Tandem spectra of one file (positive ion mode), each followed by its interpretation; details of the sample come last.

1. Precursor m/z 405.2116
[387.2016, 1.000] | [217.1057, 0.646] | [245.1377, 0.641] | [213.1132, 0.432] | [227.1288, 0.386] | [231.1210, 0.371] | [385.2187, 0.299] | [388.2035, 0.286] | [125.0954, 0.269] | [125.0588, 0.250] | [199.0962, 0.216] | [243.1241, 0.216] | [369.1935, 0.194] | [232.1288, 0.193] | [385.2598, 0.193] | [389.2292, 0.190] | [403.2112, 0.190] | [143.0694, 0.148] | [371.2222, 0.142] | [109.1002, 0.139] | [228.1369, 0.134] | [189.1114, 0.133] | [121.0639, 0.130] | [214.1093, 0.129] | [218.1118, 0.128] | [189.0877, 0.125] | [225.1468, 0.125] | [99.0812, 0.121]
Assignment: Tentative composition C19H33O9+. Retention 4.2 min.
Peak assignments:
  99.0812: C6H11O+
  109.1002: C8H13+
  121.0639: C8H9O+
  125.0588: C7H9O2+
  125.0954: C8H13O+
  143.0694: C7H11O3+
  189.1114: C9H17O4+
  199.0962: C10H15O4+
  213.1132: C11H17O4+
  217.1057: C10H17O5+
  227.1288: C12H19O4+
  243.1241: C12H19O5+
  245.1377: C12H21O5+
  387.2016: C19H31O8+

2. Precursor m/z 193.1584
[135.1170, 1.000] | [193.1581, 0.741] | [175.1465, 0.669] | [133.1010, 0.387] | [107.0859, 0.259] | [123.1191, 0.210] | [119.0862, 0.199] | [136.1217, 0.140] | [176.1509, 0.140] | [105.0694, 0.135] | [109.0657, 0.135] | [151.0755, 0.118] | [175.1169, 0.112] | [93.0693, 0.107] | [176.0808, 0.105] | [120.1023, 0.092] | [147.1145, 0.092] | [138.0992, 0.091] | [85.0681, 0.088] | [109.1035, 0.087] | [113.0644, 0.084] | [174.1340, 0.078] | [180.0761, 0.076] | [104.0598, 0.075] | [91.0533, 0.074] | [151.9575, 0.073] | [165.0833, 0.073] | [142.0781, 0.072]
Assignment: Ion formula C13H21O+; adduct and structure open. A better scan would help confirm this. Retention 4.2 min.
Peak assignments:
  91.0533: C7H7+
  93.0693: C7H9+
  105.0694: C8H9+
  107.0859: C8H11+
  109.0657: C7H9O+
  119.0862: C9H11+
  133.1010: C10H13+
  135.1170: C10H15+
  193.1581: C13H21O+ (precursor)
Candidates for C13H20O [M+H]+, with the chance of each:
  Ionone, CC(=O)C=CC1C(C)=CCCC1(C)C (0.39)
  1-(3-methyl-6-prop-1-en-2-ylcyclohex-2-en-1-yl)propan-2-one, C=C(C)C1CCC(C)=CC1CC(C)=O (0.05)
  something else (0.56)

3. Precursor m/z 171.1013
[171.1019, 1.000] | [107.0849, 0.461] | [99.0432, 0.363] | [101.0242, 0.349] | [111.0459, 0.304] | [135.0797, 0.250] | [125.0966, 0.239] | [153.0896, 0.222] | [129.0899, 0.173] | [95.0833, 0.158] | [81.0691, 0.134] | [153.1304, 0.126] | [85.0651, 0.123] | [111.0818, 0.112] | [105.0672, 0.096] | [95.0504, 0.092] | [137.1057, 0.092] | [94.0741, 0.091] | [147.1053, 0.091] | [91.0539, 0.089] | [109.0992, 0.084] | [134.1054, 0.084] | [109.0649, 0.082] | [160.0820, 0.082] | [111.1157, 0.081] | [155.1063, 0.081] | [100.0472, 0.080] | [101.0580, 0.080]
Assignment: Ion formula C9H15O3+; adduct and structure open. A better scan would help confirm this. Retention 4.2 min.

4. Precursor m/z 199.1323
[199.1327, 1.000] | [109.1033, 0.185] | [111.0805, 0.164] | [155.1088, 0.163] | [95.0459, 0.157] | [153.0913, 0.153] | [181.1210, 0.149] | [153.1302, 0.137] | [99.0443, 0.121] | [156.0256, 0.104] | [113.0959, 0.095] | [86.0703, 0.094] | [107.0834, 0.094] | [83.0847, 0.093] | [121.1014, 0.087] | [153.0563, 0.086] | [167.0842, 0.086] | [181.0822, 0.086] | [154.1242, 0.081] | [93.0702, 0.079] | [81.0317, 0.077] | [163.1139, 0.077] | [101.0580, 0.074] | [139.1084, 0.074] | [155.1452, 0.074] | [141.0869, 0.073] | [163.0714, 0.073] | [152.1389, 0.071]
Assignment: Tentative composition C11H19O3+. Retention 4.2 min.

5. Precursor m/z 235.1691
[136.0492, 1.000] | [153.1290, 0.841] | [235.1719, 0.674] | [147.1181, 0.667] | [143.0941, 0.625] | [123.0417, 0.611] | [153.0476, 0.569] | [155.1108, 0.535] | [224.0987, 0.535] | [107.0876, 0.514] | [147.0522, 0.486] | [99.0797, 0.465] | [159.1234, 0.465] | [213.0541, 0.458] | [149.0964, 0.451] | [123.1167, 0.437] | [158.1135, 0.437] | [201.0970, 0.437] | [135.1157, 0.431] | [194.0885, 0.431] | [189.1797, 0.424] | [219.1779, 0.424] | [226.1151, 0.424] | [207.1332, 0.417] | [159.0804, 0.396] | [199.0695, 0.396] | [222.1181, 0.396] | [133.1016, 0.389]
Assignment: Tentative composition C15H23O2+. Some main peaks are unassigned, so the spectrum may be mixed. Retention 4.2 min.

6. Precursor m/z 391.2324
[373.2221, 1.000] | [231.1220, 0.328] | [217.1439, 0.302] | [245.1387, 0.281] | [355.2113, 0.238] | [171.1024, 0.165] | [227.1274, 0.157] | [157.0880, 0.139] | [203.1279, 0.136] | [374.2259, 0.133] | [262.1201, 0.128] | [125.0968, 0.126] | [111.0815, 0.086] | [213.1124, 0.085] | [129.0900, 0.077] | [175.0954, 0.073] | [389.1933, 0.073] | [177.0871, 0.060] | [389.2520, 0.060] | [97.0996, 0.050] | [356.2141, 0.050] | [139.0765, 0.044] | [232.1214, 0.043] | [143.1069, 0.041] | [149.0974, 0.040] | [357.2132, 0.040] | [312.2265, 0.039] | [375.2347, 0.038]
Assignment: Tentative composition C19H35O8+. Retention 4.2 min.
Peak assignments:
  111.0815: C7H11O+
  125.0968: C8H13O+
  129.0900: C7H13O2+
  143.1069: C8H15O2+
  171.1024: C9H15O3+
  175.0954: C8H15O4+
  203.1279: C10H19O4+
  213.1124: C11H17O4+
  217.1439: C11H21O4+
  227.1274: C12H19O4+
  231.1220: C11H19O5+
  245.1387: C12H21O5+
  355.2113: C19H31O6+
  373.2221: C19H33O7+

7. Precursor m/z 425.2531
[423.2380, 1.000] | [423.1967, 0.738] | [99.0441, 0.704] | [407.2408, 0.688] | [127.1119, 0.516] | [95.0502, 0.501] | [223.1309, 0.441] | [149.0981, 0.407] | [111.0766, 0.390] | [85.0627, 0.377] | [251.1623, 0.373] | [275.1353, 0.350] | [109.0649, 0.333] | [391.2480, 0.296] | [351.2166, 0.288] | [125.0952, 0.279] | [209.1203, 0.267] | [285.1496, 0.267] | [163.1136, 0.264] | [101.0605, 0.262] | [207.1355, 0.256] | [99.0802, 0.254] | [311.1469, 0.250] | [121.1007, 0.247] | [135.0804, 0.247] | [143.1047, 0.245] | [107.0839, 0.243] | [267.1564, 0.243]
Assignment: Tentative composition C23H37O7+. Retention 4.2 min.

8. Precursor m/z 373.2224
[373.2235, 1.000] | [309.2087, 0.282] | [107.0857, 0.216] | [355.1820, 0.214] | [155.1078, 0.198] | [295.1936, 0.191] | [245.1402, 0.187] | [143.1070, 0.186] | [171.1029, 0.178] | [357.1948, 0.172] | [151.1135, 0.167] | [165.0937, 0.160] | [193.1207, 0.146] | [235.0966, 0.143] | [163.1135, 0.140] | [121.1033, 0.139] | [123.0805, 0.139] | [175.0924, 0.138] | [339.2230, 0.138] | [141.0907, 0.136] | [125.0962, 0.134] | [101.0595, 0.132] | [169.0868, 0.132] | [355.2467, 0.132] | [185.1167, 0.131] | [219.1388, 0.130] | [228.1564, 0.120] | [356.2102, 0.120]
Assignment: Ion formula C19H33O7+; adduct and structure open. This ion alone may not settle the call. Retention 4.2 min.

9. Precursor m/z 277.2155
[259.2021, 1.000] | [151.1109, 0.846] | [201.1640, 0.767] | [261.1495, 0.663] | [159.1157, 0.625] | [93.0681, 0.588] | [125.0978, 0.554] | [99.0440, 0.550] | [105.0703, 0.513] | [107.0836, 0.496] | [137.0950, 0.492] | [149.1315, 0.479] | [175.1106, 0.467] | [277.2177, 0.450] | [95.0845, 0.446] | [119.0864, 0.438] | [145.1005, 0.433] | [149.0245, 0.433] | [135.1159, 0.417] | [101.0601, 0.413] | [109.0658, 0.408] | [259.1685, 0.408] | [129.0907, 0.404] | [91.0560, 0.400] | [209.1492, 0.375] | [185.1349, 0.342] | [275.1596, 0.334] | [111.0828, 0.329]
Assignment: Tentative composition C18H29O2+. Retention 4.2 min.

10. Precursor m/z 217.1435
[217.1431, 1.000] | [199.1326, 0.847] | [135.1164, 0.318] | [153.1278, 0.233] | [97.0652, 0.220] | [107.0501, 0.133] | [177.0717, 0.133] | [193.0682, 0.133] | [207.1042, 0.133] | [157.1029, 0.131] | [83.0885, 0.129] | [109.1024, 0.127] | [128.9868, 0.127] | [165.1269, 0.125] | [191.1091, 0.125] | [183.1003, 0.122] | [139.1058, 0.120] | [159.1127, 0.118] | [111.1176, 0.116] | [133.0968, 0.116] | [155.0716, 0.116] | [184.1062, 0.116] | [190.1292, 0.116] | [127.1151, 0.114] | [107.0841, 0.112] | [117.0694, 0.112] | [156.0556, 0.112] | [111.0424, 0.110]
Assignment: Ion formula C11H21O4+; adduct and structure open. Retention 4.2 min.

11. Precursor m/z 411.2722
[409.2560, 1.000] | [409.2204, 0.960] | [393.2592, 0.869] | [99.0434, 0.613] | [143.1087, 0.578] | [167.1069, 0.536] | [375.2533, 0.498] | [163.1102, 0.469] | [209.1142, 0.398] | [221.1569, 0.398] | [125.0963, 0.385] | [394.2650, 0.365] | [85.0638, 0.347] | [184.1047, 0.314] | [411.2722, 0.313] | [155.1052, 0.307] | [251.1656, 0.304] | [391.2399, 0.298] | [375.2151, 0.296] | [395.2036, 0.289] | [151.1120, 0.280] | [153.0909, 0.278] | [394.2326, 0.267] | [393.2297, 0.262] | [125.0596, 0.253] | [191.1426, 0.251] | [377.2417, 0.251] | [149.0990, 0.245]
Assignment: Tentative composition C23H39O6+. A better scan would help confirm this. Retention 4.3 min.

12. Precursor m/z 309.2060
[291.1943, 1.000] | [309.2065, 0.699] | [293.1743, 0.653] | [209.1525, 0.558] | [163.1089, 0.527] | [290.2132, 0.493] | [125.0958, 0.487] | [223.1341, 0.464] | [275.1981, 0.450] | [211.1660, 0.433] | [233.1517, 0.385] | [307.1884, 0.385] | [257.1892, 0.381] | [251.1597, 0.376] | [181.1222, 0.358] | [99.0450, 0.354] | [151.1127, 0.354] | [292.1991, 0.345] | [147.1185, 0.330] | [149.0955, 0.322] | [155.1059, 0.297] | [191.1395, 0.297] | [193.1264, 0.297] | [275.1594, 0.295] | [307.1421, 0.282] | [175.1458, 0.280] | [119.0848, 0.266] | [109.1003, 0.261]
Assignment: Tentative composition C18H29O4+. Retention 4.3 min.

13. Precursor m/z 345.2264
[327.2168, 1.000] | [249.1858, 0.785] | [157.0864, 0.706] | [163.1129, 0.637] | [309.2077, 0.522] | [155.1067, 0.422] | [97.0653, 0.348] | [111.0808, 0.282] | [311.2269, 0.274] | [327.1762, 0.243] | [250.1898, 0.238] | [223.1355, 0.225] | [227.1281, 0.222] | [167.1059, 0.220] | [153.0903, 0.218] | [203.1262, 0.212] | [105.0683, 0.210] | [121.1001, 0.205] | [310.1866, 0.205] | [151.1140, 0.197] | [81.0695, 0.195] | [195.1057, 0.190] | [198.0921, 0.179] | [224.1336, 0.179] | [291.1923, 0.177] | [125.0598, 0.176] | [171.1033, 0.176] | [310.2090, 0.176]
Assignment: Tentative composition C18H33O6+. Retention 4.3 min.
Peak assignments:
  81.0695: C6H9+
  97.0653: C6H9O+
  111.0808: C7H11O+
  125.0598: C7H9O2+
  153.0903: C9H13O2+
  155.1067: C9H15O2+
  157.0864: C8H13O3+
  167.1059: C10H15O2+
  227.1281: C12H19O4+
  249.1858: C16H25O2+
  309.2077: C18H29O4+
  327.2168: C18H31O5+

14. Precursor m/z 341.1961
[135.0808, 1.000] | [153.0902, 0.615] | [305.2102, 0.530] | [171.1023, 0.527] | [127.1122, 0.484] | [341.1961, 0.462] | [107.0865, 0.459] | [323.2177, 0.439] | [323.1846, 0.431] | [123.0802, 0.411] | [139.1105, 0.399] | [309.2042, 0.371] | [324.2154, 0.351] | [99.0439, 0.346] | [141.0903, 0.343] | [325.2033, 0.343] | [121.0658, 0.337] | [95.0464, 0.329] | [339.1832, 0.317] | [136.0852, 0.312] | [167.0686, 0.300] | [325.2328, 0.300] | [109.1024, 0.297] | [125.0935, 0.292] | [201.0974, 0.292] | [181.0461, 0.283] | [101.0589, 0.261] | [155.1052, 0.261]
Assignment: Tentative composition C18H29O6+. A better scan would help confirm this. Retention 4.3 min.

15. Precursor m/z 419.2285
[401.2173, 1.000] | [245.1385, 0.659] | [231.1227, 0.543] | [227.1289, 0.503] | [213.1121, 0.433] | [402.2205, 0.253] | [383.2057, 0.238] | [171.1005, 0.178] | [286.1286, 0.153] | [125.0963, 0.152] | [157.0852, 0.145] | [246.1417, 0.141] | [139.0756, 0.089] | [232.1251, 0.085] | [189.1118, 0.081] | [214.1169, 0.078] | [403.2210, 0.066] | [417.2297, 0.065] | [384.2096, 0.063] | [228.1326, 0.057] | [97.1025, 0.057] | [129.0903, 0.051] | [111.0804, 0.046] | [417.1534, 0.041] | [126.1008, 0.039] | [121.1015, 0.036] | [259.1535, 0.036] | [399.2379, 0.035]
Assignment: Tentative composition C20H35O9+. Retention 4.4 min.
Peak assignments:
  111.0804: C7H11O+
  125.0963: C8H13O+
  129.0903: C7H13O2+
  139.0756: C8H11O2+
  157.0852: C8H13O3+
  171.1005: C9H15O3+
  189.1118: C9H17O4+
  213.1121: C11H17O4+
  227.1289: C12H19O4+
  231.1227: C11H19O5+
  245.1385: C12H21O5+
  383.2057: C20H31O7+
  401.2173: C20H33O8+

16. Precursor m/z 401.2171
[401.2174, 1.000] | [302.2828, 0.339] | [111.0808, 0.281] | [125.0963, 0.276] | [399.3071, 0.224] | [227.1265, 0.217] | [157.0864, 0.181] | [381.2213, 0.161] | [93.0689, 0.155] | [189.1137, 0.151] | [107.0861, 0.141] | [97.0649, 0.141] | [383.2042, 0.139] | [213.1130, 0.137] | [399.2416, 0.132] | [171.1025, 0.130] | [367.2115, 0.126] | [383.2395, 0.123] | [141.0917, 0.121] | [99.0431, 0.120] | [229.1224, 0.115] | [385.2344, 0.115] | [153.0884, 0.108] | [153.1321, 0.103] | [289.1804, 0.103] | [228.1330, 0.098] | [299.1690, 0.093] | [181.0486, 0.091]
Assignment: Tentative composition C20H33O8+. Retention 4.4 min.
Peak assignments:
  93.0689: C7H9+
  97.0649: C6H9O+
  99.0431: C5H7O2+
  107.0861: C8H11+
  111.0808: C7H11O+
  125.0963: C8H13O+
  141.0917: C8H13O2+
  157.0864: C8H13O3+
  171.1025: C9H15O3+
  181.0486: C9H9O4+
  213.1130: C11H17O4+
  227.1265: C12H19O4+
  289.1804: C18H25O3+
  299.1690: C12H27O8+
  383.2042: C20H31O7+
  401.2174: C20H33O8+ (precursor)

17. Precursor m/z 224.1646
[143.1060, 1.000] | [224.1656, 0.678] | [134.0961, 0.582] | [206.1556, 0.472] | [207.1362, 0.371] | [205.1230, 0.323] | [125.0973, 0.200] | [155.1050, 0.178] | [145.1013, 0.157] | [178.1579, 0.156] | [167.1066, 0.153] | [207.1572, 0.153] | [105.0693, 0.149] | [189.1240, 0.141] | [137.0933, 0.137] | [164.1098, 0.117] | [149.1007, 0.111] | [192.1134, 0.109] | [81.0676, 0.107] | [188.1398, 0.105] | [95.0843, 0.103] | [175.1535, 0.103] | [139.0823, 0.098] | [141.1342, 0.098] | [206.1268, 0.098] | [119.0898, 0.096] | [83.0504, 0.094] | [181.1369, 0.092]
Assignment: Ion formula C13H22NO2+; adduct and structure open. A better scan would help confirm this. Retention 4.4 min.

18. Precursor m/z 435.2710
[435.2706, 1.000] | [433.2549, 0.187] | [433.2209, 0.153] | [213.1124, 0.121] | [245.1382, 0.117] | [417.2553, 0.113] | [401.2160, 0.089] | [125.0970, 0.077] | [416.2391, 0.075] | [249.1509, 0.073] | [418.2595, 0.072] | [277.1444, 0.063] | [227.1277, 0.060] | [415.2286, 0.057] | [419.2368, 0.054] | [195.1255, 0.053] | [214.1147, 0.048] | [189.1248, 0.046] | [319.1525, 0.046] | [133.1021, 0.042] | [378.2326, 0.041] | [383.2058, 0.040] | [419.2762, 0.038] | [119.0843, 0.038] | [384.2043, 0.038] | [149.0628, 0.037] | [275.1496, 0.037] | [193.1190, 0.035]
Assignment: By mass alone: 133.1021 C10H13+, 125.0970 C8H13O+. Retention 4.4 min.

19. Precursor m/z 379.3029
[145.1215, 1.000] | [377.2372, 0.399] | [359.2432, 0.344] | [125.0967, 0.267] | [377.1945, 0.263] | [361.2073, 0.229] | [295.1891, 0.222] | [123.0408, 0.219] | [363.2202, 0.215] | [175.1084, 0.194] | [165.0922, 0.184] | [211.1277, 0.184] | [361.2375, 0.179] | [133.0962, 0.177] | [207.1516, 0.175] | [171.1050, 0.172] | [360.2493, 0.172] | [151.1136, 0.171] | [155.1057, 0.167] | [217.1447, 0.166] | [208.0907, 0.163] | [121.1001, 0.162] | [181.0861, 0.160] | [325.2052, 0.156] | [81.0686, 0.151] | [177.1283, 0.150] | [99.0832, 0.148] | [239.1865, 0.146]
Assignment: By mass alone: 133.0962 C5H13N2O2+, 125.0967 C8H13O+. Retention 4.4 min.

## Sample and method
Listed for the study as a whole: Homo sapiens, environmental samples
Instrument: maXis
Preparation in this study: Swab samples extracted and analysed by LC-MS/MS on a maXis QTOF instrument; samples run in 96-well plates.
Material: house floor surface
Title: Amazon skin and environmental samples
Repository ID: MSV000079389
